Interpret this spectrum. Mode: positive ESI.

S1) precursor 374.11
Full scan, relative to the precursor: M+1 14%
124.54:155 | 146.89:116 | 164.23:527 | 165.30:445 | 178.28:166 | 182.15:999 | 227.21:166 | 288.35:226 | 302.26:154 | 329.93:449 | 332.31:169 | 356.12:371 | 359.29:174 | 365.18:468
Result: Tentative composition C15H20NO10+. The call may need more than this one scan. tR 10.1 min. CE 35.

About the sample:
Study organism: Spinacia oleracea
Acquired on: LTQ-FT (Thermo Fisher Scientific)
Sample metadata: tissue: leaf; organism: Spinacia oleracea; cultivar: Kanaji
Title: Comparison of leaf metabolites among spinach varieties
